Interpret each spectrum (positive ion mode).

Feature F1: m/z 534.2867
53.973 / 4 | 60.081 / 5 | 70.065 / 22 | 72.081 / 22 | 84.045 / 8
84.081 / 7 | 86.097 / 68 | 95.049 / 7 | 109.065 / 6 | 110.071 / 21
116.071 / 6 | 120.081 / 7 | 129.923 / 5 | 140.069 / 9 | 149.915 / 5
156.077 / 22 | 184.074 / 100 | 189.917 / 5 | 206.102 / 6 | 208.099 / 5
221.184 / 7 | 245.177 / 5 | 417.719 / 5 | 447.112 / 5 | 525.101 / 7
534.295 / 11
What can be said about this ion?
Small ions: 120.081 C8H10N+, 116.071 C5H10NO2+, 110.071 C5H8N3+, 109.065 C7H9O+, 95.049 C6H7O+, 86.097 C5H12N+, 84.081 C5H10N+, 84.045 C4H6NO+, 72.081 C4H10N+, 70.065 C4H8N+, 60.081 C3H10N+. No formula scored well. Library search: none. It comes off at 3.3 min.

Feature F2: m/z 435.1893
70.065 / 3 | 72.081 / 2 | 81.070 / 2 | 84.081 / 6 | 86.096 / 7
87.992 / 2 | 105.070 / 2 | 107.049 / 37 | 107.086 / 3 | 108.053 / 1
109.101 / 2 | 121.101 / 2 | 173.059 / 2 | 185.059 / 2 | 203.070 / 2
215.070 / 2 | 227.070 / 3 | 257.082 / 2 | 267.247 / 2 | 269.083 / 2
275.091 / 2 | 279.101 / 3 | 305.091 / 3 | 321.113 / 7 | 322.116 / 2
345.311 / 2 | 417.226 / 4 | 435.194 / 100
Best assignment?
Small ions: 121.101 C9H13+, 109.101 C8H13+, 107.086 C8H11+, 105.070 C8H9+, 86.096 C5H12N+, 84.081 C5H10N+, 81.070 C6H9+, 72.081 C4H10N+, 70.065 C4H8N+. No formula scored well. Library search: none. It comes off at 3.5 min.

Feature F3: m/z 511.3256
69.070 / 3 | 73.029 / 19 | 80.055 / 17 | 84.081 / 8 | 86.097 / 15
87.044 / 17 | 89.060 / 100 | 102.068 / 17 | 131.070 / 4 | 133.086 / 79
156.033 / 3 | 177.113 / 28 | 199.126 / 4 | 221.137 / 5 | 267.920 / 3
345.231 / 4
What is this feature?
Small ions: 133.086 C6H13O3+, 89.060 C4H9O2+, 87.044 C4H7O2+, 86.097 C5H12N+, 84.081 C5H10N+, 73.029 C3H5O2+. No formula scored well. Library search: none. It comes off at 3.6 min.
